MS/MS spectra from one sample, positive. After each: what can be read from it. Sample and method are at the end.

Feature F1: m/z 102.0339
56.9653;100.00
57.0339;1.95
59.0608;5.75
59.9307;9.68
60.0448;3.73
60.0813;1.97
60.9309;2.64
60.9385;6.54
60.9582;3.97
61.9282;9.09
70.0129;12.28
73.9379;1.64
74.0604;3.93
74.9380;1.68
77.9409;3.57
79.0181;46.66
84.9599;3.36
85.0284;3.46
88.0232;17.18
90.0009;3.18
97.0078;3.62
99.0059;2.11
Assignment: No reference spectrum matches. No formula scored well. It comes off at 14.2 min.

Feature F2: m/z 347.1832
59.9233;1.51
64.9782;2.77
291.1207;6.92 [C14H20NaO5+ (C4H8 lost)]
347.1828;100.00 [precursor]
Assignment: Tentative composition C18H28NaO5+. It comes off at 2.5 min.

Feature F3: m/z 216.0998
126.0913;18.55 [C7H12NO+ (C4H3NaO lost)]
157.0261;100.00 [C8H6NaO2+ (C3H9N lost)]
161.2047;4.76
184.0762;5.18
198.1124;20.41
216.1002;17.08 [precursor]
Assignment: Tentative composition C11H15NNaO2+. This ion alone may not settle the call. It comes off at 9.8 min.

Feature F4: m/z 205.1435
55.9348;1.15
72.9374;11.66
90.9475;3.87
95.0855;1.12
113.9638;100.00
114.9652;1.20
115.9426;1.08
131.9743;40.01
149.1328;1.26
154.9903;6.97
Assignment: Likely inorganic or metal-containing ion. It comes off at 2.3 min.

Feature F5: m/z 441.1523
50.9795;4.39
115.8622;5.90
118.0334;7.06
130.8287;6.34
393.1333;11.71
411.1424;36.79 [C21H24NaO7+ (CH2O lost)]
441.1524;100.00 [precursor]
Assignment: Tentative composition C22H26NaO8+. It comes off at 2.1 min.

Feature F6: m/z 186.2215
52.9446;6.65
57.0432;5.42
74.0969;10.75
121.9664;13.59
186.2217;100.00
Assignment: Ion formula C12H28N+; adduct and structure open. It comes off at 5.2 min.

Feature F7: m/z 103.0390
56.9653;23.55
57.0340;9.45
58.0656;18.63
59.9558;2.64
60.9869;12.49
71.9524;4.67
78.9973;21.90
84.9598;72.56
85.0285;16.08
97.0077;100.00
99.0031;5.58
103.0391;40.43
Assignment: Likely formula C4H6O3 ([M+H]+, ion C4H7O3+). Much of the strong signal is not assigned to this ion. It comes off at 9.3 min.

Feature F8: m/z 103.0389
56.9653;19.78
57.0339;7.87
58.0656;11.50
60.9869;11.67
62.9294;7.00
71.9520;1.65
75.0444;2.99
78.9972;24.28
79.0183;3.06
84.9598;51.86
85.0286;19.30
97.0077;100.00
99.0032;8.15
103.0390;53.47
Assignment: Likely formula C4H6O3 ([M+H]+, ion C4H7O3+). Much of the strong signal is not assigned to this ion. It comes off at 6.7 min.

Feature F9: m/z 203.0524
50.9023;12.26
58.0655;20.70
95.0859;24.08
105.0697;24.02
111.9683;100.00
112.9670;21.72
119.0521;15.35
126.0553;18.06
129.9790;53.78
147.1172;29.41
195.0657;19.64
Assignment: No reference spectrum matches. No formula scored well. By mass alone: 126.0553 C6H8NO2+, 105.0697 C8H9+. It comes off at 2.3 min.

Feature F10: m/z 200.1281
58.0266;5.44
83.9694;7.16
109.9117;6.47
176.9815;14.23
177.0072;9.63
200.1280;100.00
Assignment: Tentative composition C10H18NO3+. It comes off at 7.6 min.

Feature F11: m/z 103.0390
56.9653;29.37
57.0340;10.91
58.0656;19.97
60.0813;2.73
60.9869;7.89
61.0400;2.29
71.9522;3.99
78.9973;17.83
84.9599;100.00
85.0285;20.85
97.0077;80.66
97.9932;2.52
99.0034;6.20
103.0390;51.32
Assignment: Likely formula C4H6O3 ([M+H]+, ion C4H7O3+). Much of the strong signal is not assigned to this ion. It comes off at 8.3 min.

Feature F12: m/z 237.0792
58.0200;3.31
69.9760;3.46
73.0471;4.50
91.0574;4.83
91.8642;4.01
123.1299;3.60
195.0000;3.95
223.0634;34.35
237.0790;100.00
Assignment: Likely siloxane background ion. It comes off at 2.8 min.

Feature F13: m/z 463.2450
57.9919;3.40
173.0210;100.00 [C8H6NaO3+]
313.2146;52.88 [C19H30NaO2+]
314.2163;4.88
362.2977;4.79
463.2441;21.53 [precursor]
Assignment: Tentative composition C27H36NaO5+. It comes off at 2.6 min.

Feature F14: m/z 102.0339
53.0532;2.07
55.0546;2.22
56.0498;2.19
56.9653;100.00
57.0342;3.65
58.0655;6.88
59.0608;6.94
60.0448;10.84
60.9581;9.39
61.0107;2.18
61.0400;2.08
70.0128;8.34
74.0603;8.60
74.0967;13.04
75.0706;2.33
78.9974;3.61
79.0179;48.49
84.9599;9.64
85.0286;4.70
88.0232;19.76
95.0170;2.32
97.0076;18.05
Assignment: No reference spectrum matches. No formula scored well. It comes off at 2.1 min.

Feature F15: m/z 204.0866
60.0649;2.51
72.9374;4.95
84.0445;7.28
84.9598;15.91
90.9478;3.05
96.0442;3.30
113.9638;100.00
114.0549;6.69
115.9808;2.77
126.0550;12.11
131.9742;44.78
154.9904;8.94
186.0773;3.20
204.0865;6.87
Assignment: Tentative composition C8H14NO5+. This spectrum alone may not be enough to confirm it. Much of the strong signal is not assigned to this ion. It comes off at 6.4 min.

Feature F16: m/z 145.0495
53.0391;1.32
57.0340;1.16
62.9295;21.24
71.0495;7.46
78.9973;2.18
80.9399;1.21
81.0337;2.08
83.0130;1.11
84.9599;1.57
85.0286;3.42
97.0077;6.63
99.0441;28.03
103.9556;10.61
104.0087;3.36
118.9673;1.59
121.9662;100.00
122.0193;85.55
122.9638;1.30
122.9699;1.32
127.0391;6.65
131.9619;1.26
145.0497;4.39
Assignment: Ion formula C6H9O4+; adduct and structure open. Much of the strong signal is not assigned to this ion. It comes off at 14.2 min.

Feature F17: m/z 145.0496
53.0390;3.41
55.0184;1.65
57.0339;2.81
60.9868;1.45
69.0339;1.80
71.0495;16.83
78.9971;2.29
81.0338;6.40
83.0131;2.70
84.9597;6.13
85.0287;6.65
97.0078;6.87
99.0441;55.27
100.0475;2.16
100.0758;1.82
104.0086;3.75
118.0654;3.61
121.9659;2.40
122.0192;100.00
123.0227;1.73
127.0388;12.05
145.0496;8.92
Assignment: Ion formula C6H9O4+; adduct and structure open. Much of the strong signal is not assigned to this ion. It comes off at 9.8 min.

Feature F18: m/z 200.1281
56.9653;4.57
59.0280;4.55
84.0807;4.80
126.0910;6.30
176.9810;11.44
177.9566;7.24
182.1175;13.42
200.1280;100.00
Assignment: Ion formula C10H18NO3+; adduct and structure open. It comes off at 7.1 min.

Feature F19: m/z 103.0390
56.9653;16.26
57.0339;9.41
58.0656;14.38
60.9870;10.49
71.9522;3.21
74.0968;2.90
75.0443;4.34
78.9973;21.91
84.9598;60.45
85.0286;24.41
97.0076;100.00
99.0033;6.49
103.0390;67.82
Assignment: Likely formula C4H6O3 ([M+H]+, ion C4H7O3+). Much of the strong signal is not assigned to this ion. It comes off at 7.3 min.

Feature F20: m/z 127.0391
53.0392;5.66 [C4H5+ (C2H2O3 lost)]
55.0184;7.93 [C3H3O+ (C3H4O2 lost)]
56.9653;5.57
57.0339;2.03 [C3H5O+ (C3H2O2 lost)]
67.9352;1.97
69.0339;3.05 [C4H5O+ (C2H2O2 lost)]
71.0494;13.06 [C4H7O+ (C2O2 lost)]
71.9522;1.55
81.0337;8.98 [C5H5O+ (CH2O2 lost)]
81.0699;2.21
82.0654;3.45
83.0130;2.07 [C4H3O2+ (C2H4O lost)]
84.0447;1.90
84.9598;49.05
85.0285;3.23 [C4H5O2+ (C2H2O lost)]
85.9631;1.93
98.0468;1.55
99.0442;15.94 [C5H7O2+ (CO lost)]
102.9701;5.54
109.0284;8.58 [C6H5O2+ (H2O lost)]
109.0650;2.19
127.0390;100.00 [precursor]
Assignment: Ion formula C6H7O3+; adduct and structure open. It comes off at 10.0 min.

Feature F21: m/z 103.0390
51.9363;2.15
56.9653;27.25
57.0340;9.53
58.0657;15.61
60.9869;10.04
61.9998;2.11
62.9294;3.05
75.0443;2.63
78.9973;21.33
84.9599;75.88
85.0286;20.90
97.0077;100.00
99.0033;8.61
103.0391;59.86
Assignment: Likely formula C4H6O3 ([M+H]+, ion C4H7O3+). Much of the strong signal is not assigned to this ion. It comes off at 7.8 min.

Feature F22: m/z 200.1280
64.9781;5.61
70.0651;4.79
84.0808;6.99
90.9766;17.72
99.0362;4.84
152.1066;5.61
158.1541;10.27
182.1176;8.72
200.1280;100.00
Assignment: Likely formula C10H17NO3 ([M+H]+, ion C10H18NO3+). It comes off at 2.7 min.

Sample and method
Mass spectrometer: Q Exactive
Study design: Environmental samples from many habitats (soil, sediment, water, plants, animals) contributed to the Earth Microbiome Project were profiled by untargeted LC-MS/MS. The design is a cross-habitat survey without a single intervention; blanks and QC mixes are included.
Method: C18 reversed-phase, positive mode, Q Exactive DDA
Run type: blank
Dataset: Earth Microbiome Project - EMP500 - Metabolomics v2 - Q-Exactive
